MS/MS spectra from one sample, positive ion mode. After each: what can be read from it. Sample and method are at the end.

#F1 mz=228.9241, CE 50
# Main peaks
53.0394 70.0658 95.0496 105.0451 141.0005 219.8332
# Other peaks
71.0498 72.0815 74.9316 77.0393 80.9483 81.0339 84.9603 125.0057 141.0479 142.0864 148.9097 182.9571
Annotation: Unassigned. Eluted at 1.0 min.

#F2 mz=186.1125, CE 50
# Main peaks
186.1124 [C9H16NO3+ (precursor)]
# Other peaks
55.0550 [C4H7+] 56.0503 [C3H6N+] 57.0343 [C3H5O+] 58.0659 [C3H8N+] 81.0704 [C6H9+] 82.0657 [C5H8N+] 83.0497 [C5H7O+] 84.9603 87.0445 [C4H7O2+ (C5H9NO lost)] 100.0761 [C5H10NO+ (C4H6O2 lost)] 102.9705 112.0761 [C6H10NO+ (C3H6O2 lost)] 116.9721 117.9799 123.1171 138.0913 [C8H12NO+ (CH4O2 lost)] 158.0811 [C7H12NO3+ (C2H4 lost)]
Annotation: C9H16NO3+; most likely C9H15NO3 as [M+H]+. No structure assigned. Estimated probability 0.89. Eluted at 1.0 min.
Possible structures for C9H15NO3 [M+H]+ (probability): prima-1, O=C1C2CCN(CC2)C1(CO)CO 6%; 2,6-dioxa-11-azatricyclo[5.3.1.04,11]undecan-4-ylmethanol, OCC12COC3CCCC(OC1)N32 4%; not listed 90%

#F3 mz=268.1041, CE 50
# Main peaks
136.0618 [C5H6N5+]
Annotation: Composition C10H14N5O4+; not identified further. A better scan would help confirm this. Estimated probability 0.95. Eluted at 1.0 min.
Possible structures for C10H13N5O4 [M+H]+ (probability): 2-(hydroxymethyl)-5-(2-imino-1H-purin-9-yl)oxolane-3,4-diol, N=c1nc2c(c[nH]1)ncn2C1OC(CO)C(O)C1O 22%; Adenosine, Nc1ncnc2c1ncn2C1OC(CO)C(O)C1O 7%; 2-(6-aminopurin-9-yl)-5-methoxyoxolane-3,4-diol, COC1OC(n2cnc3c(N)ncnc32)C(O)C1O 7%; not listed 64%

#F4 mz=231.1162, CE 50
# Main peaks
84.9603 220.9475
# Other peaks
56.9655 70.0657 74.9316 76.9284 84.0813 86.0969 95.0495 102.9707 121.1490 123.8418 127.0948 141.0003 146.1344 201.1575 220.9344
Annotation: Unknown. Eluted at 1.0 min.

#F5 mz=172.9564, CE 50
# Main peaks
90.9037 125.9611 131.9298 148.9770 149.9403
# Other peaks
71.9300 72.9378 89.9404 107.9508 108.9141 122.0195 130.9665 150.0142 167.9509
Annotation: Reads as inorganic or metal-containing ion. Estimated probability 0.80. Eluted at 1.0 min.

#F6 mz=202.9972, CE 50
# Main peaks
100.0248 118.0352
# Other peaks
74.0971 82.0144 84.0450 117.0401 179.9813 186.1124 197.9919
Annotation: Likely magnesium adduct ion: MgC4H7N2O4S+. Estimated probability 0.50. Eluted at 1.0 min.

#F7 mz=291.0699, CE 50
# Main peaks
80.9484 159.0278 [C5H4N4NaO+] 164.9205
# Other peaks
84.9602 158.0439 243.9515 244.9474
Annotation: Tentatively Inosine, O=c1nc[nH]c2c1ncn2C1OC(CO)C(O)C1O (C10H12N4O5, [M+Na]+). Estimated probability 0.65. Eluted at 1.0 min.
Possible structures for C10H12N4O5 [M+Na]+ (probability): Inosine, O=c1nc[nH]c2c1ncn2C1OC(CO)C(O)C1O 65%; Allopurinol riboside, OCC1OC(n2ncc3c(O)ncnc32)C(O)C1O 6%; not listed 29%

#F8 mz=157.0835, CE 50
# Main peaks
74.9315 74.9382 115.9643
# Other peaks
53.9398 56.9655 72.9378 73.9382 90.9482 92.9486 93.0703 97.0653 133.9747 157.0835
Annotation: Best ion formula, uncertain: C6H14NaO3+. This ion alone may not settle the call. Some main peaks are unassigned, so the spectrum may be mixed. Eluted at 1.0 min.

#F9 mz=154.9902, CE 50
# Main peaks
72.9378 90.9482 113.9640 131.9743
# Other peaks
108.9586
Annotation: Reads as inorganic or metal-containing ion. Estimated probability 0.80. Eluted at 1.0 min.

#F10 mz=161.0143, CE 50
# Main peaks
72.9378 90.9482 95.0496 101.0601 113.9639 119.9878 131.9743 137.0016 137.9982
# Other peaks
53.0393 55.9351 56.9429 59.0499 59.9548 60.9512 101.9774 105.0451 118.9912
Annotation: Likely chromium adduct ion: CrC3H11NO3+. Estimated probability 0.82. Eluted at 1.0 min.

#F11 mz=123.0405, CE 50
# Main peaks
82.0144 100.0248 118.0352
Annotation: Likely magnesium adduct ion: MgC4H7N2O+. Estimated probability 0.90. Eluted at 1.1 min.

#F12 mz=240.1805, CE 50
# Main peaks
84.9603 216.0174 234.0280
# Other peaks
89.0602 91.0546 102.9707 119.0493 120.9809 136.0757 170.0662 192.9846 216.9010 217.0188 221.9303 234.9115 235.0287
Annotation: Unassigned. Eluted at 1.1 min.

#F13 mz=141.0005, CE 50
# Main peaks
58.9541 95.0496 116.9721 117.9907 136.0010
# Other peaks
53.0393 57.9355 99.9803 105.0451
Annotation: Composition C6H5O2S+; not identified further. Some main peaks are unassigned, so the spectrum may be mixed. The spectrum may be mixed. Eluted at 1.1 min.

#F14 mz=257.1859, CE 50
# Main peaks
58.0659 [C3H8N+] 84.0814 [C5H10N+] 123.1170 [C9H15+] 184.0968 [C9H14NO3+ (C4H11N lost)]
# Other peaks
80.9485 81.0705 [C6H9+] 82.9454 84.9603 101.0238 [C4H5O3+] 182.9574 209.9557 210.9519
Annotation: Tentatively CC1(C)CC(NC(=O)CCC(=O)O)CC(C)(C)N1 (C13H24N2O3, [M+H]+). Estimated probability 0.69. Eluted at 1.1 min.
Possible structures for C13H24N2O3 [M+H]+ (probability): CC1(C)CC(NC(=O)CCC(=O)O)CC(C)(C)N1 69%; not listed 31%

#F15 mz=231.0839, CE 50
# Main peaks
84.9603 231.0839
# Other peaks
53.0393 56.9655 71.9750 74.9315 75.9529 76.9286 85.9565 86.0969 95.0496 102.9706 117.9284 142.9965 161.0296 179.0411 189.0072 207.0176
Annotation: No annotation. Eluted at 1.1 min.

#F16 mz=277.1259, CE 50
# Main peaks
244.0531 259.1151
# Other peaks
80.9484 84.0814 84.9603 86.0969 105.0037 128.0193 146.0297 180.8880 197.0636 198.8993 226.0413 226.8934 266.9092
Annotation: Formula candidates: C16H21O2S+ (22% of fragment height). Losses from the precursor: H2O to 259.1151. Eluted at 1.1 min.

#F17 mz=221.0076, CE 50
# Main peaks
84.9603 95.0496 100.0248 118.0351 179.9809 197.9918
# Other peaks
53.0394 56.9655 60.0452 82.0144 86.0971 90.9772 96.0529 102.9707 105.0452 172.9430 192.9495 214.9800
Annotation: No annotation. Eluted at 1.1 min.

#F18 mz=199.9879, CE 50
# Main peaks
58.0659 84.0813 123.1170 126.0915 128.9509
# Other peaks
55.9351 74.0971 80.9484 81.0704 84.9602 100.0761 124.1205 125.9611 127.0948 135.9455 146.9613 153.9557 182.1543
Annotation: No confident match or formula. Eluted at 1.1 min.

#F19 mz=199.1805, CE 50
# Main peaks
58.0659 [C3H8N+] 84.0813 [C5H10N+ tetrahydropyridinium (piperidine type)] 123.1170 [C9H15+ (C2H8N2O lost)] 126.0915 [C7H12NO+ (C4H11N lost)] 199.1803 [C11H23N2O+ (precursor)]
# Other peaks
74.0971 [C4H12N+] 80.9485 81.0705 [C6H9+] 84.9602 95.0861 [C7H11+] 100.0248 101.0255 118.0352 125.0026 137.0458 182.1539 [C11H20NO+ (NH3 lost)]
Annotation: Likely N-(2,2,6,6-tetramethylpiperidin-4-yl)acetamide, CC(=O)NC1CC(C)(C)NC(C)(C)C1 (C11H22N2O, [M+H]+). Class: Piperidines. Estimated probability 0.74. Eluted at 1.1 min.
Possible structures for C11H22N2O [M+H]+ (probability): N-(2,2,6,6-tetramethylpiperidin-4-yl)acetamide, CC(=O)NC1CC(C)(C)NC(C)(C)C1 74%; not listed 26%

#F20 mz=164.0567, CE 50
# Main peaks
100.0248 137.0458 [C5H5N4O+ (HCN lost)] 164.0566 [C6H6N5O+ (precursor)]
# Other peaks
82.0143 96.0561 [C4H6N3+ (C2N2O lost)] 105.0339 110.0351 [C4H4N3O+ (C2H2N2 lost)] 112.0508 118.0351 119.0355 [C5H3N4+ (CH3NO lost)] 121.0511 [C5H5N4+ (HNCO lost)] 121.9850 136.1059 139.9956 149.0079
Annotation: Tentatively Pterin, Nc1nc(O)c2nccnc2n1 (C6H5N5O, [M+H]+). Estimated probability 0.63. Eluted at 1.1 min.
Possible structures for C6H5N5O [M+H]+ (probability): Pterin, Nc1nc(O)c2nccnc2n1 63%; 6-imino-1-methylpurin-2-one, CN1C(=N)C2=NC=NC2=NC1=O 5%; N(2)-methylguanine, CNC1=NC(=O)C2=NC=NC2=N1 3%; not listed 29%

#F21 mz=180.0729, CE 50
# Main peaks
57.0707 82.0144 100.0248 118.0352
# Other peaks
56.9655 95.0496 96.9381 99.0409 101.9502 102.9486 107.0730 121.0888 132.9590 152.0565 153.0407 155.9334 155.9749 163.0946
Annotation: Unknown. Eluted at 1.1 min.

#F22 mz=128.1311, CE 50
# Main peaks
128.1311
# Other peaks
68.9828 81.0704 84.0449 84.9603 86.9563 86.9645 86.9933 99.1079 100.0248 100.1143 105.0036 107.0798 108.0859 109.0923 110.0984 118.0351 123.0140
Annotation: No annotation. The spectrum may be mixed. Eluted at 1.1 min.

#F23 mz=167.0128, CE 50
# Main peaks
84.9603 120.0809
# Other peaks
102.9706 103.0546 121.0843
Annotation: Likely calcium adduct ion: CaC5H7N2O2+. A better scan would help confirm this. Estimated probability 0.84. Eluted at 1.1 min.

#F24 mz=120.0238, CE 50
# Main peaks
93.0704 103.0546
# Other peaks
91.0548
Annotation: Not annotated. The spectrum may be mixed. Eluted at 1.1 min.

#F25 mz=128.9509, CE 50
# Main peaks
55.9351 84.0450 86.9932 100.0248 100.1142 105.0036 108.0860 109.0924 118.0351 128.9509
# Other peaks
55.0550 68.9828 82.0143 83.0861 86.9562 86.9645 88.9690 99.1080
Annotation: Best ion formula, uncertain: C2H3Cl2O2+. The call may need more than this one scan. The spectrum may be mixed. Eluted at 1.1 min.

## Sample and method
MS platform: Thermo Q Exactive HF hybrid Orbitrap
Run details: run type: pooled QC; material: Phytoplankton
Title: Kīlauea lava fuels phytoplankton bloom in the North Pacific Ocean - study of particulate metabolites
